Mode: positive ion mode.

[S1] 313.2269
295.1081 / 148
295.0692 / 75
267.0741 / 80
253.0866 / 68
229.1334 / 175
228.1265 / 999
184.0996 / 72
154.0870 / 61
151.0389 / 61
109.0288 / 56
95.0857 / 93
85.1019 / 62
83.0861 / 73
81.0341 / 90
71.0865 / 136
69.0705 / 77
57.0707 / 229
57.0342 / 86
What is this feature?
Low-mass fragments fit 109.0288 C6H5O2+, 95.0857 C7H11+, 85.1019 C6H13+, 83.0861 C6H11+, 81.0341 C5H5O+, 69.0705 C5H9+, 57.0342 C3H5O+. Tentative formulas, best first: C20H29N2O+, score 0.24. RT 670 s.

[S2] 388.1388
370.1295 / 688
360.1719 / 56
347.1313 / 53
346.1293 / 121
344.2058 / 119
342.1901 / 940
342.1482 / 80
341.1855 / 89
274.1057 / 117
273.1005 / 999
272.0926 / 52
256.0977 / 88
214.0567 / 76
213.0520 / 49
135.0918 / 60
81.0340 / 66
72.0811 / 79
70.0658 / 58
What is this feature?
Precursor loses H2O to 370.1295, C2H2O to 346.1293. Low-mass fragments fit 135.0918 C8H11N2+, 81.0340 C5H5O+, 72.0811 C4H10N+, 70.0658 C4H8N+. RT 667 s.

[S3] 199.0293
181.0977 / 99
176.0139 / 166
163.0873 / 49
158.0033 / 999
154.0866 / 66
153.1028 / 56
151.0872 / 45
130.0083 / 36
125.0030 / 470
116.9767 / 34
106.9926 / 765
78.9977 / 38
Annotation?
Not annotated. RT 671 s.

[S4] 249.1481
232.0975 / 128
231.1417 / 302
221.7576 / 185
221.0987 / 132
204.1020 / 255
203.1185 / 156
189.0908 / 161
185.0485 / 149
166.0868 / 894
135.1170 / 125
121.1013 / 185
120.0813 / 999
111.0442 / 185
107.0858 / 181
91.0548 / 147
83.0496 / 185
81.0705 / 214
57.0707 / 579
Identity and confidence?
Low-mass fragments fit 135.1170 C10H15+, 121.1013 C9H13+, 111.0442 C6H7O2+, 107.0858 C8H11+, 91.0548 C7H7+, 83.0496 C5H7O+, 81.0705 C6H9+. RT 669 s.

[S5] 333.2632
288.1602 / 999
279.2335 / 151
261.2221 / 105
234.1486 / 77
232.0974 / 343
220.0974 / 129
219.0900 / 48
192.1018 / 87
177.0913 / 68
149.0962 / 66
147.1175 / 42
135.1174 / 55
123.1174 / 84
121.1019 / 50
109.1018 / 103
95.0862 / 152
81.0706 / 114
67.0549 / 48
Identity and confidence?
Best ion formula, uncertain: C18H37O5+. Another ion of the same compound would help confirm this. Some main peaks are unassigned, so the spectrum may be mixed. RT 676 s.

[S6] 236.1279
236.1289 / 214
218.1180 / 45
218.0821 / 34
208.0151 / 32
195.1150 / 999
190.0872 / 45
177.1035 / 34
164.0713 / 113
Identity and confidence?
Best ion formula, uncertain: C13H18NO3+. Another ion of the same compound would help confirm this. Some main peaks are unassigned, so the spectrum may be mixed. RT 676 s.

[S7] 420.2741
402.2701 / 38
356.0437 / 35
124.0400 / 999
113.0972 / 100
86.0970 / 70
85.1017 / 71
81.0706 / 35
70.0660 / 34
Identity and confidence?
Tentative formulas, best first: C24H38NO5+, score 0.89. If C24H38NO5+: assigned ions: 113.0972 C7H13O+, 85.1017 C6H13+. RT 671 s.

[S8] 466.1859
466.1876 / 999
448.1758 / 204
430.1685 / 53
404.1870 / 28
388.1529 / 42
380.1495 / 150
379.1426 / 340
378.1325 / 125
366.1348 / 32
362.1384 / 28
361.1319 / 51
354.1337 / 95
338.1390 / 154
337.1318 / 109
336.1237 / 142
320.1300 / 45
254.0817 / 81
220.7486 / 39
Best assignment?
Best ion formula, uncertain: C26H28NO7+. RT 669 s.

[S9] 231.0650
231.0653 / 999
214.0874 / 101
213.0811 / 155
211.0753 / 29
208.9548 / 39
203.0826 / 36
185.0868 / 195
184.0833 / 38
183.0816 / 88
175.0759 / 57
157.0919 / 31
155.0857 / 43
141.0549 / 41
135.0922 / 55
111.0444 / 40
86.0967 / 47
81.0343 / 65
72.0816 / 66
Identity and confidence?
Low-mass fragments fit 155.0857 C12H11+, 141.0549 C7H9O3+, 111.0444 C6H7O2+, 86.0967 C5H12N+, 81.0343 C5H5O+, 72.0816 C4H10N+. RT 674 s.

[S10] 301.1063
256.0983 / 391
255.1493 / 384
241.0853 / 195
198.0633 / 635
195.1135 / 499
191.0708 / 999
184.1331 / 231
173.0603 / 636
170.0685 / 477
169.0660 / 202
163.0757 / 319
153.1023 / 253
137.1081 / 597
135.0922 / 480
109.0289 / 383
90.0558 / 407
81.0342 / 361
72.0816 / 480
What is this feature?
Precursor loses C2H4O2 to 241.0853, C5H8O4 to 169.0660. Low-mass fragments fit 137.1081 C8H13N2+, 135.0922 C8H11N2+, 109.0289 C6H5O2+, 90.0558 C3H8NO2+, 81.0342 C5H5O+, 72.0816 C4H10N+. RT 670 s.

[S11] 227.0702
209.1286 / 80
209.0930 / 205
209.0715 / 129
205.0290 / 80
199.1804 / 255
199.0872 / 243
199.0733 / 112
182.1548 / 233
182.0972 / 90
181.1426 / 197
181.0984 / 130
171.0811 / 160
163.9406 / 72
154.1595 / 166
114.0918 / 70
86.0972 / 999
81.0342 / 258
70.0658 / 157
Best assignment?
Low-mass fragments fit 86.0972 C5H12N+, 81.0342 C5H5O+, 70.0658 C4H8N+. RT 672 s.

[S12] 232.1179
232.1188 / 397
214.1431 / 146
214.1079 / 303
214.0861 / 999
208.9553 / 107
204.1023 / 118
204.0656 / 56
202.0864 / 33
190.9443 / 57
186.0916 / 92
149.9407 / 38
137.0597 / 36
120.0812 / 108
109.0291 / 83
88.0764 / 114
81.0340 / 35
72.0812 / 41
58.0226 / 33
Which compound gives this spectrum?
Best ion formula, uncertain: C10H18NO5+. A better scan would help confirm this. RT 673 s.

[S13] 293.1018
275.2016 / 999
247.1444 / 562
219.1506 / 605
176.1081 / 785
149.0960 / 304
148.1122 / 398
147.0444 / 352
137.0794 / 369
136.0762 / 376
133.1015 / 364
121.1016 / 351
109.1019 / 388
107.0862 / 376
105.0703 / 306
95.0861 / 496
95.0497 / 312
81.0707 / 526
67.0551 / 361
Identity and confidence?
Best ion formula, uncertain: C15H17O6+. Another ion of the same compound would help confirm this. Estimated probability 0.52. RT 672 s.
Peak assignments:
67.0551 = C5H7+
81.0707 = C6H9+
95.0497 = C6H7O+
95.0861 = C7H11+
105.0703 = C8H9+
107.0862 = C8H11+
109.1019 = C8H13+
121.1016 = C9H13+
133.1015 = C10H13+
147.0444 = C9H7O2+
149.0960 = C10H13O+

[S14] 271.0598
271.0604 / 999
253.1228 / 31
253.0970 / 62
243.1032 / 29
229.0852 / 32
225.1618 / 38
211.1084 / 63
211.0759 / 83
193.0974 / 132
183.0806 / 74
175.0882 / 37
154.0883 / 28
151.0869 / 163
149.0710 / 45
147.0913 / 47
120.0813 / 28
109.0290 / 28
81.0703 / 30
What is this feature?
Low-mass fragments fit 151.0869 C8H11N2O+, 120.0813 C8H10N+, 109.0290 C6H5O2+, 81.0703 C6H9+. RT 672 s.

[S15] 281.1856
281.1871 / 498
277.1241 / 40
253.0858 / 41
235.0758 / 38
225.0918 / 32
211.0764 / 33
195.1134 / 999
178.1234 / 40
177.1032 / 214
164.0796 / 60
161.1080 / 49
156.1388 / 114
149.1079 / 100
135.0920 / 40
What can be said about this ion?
Best ion formula, uncertain: C15H25N2O3+. A better scan would help confirm this. Estimated probability 0.88. RT 674 s.
Peak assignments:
135.0920 = C8H11N2+
149.1079 = C9H13N2+
156.1388 = C9H18NO+
161.1080 = C10H13N2+
177.1032 = C10H13N2O+
195.1134 = C10H15N2O2+
281.1871 = precursor

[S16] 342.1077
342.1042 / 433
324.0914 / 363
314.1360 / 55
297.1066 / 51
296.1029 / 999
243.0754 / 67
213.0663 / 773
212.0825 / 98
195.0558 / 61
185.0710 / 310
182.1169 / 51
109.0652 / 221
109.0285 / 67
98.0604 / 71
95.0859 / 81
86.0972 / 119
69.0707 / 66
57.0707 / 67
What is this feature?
Precursor loses CH2O2 to 296.1029, C5H7NO3 to 213.0663. Low-mass fragments fit 109.0652 C7H9O+, 109.0285 C6H5O2+, 98.0604 C5H8NO+, 95.0859 C7H11+, 86.0972 C5H12N+, 69.0707 C5H9+, 57.0707 C4H9+. RT 668 s.

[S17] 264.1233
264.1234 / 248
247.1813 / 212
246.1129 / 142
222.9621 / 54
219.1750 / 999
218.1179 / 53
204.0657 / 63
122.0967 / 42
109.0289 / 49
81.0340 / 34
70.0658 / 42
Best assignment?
Best ion formula, uncertain: C14H18NO4+. The call may need more than this one scan. Some main peaks are unassigned, so the spectrum may be mixed. RT 667 s.

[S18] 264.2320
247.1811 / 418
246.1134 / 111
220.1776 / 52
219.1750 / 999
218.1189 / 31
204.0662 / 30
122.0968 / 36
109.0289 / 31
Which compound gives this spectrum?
Best ion formula, uncertain: C17H30NO+. Class: Benzene and substituted derivatives. Estimated probability 0.66. RT 668 s.
Peak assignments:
219.1750 = C15H23O+

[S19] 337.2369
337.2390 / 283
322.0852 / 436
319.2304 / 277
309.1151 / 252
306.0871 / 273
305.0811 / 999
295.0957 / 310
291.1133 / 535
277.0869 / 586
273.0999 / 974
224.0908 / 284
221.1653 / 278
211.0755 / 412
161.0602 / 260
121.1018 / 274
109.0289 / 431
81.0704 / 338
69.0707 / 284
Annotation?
The ion is C20H33O4+. RT 675 s.

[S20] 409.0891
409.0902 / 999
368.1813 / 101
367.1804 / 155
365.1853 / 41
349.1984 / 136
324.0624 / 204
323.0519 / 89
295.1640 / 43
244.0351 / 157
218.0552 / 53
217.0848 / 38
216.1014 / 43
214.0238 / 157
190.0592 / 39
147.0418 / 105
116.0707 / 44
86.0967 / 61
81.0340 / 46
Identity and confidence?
Low-mass fragments fit 116.0707 C5H10NO2+, 86.0967 C5H12N+, 81.0340 C5H5O+. RT 668 s.

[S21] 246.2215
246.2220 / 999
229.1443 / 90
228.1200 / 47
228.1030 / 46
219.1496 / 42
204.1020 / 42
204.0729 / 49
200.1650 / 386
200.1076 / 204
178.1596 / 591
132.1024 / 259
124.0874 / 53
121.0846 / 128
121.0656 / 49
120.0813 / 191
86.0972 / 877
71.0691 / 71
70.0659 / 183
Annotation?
Best ion formula, uncertain: C17H28N+. Estimated probability 0.80. RT 668 s.
Peak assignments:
70.0659 = C4H8N+
86.0972 = C5H12N+
120.0813 = C8H10N+
178.1596 = C12H20N+
246.2220 = precursor

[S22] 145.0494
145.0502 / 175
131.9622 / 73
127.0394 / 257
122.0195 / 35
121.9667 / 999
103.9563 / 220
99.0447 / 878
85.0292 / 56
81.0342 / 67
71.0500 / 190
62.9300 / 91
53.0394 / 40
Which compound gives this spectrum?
The ion is C6H9O4+. Estimated probability 0.99. RT 670 s.
Peak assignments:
71.0500 = C4H7O+
81.0342 = C5H5O+
85.0292 = C4H5O2+
99.0447 = C5H7O2+
127.0394 = C6H7O3+
145.0502 = precursor

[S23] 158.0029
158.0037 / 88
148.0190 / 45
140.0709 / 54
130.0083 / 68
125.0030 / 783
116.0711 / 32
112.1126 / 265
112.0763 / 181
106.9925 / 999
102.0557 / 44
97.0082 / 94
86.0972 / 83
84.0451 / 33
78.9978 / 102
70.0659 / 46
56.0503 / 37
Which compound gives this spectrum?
Not annotated. RT 671 s.

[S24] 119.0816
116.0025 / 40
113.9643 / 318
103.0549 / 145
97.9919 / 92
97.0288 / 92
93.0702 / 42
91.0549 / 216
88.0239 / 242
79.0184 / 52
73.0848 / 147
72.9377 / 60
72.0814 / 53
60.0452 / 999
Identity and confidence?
Best ion formula, uncertain: C4H11N2O2+. Another ion of the same compound would help confirm this. RT 674 s.

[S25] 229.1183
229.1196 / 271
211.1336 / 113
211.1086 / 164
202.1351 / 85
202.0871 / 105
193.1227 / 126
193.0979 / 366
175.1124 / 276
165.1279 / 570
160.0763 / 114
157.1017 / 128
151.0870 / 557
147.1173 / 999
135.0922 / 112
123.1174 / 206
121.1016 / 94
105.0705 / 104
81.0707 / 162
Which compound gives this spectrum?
The ion is C10H17N2O4+. A better scan would help confirm this. RT 670 s.

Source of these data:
Source given for the study: cereal vinegar sediment (food)
Acquired on: Q Exactive HF-X
Study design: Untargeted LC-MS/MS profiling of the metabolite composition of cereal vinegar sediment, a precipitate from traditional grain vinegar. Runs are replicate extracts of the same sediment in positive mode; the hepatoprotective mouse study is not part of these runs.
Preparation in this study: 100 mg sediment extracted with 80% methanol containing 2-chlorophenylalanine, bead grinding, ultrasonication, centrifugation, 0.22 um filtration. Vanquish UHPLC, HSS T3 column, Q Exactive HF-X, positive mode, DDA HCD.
Method: positive mode, HSS T3, Q Exactive HF-X
Material: cereal vinegar sediment
Extract: 80% methanol
Study: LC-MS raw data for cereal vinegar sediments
Tags: cereal vinegar sediment, LC-MS
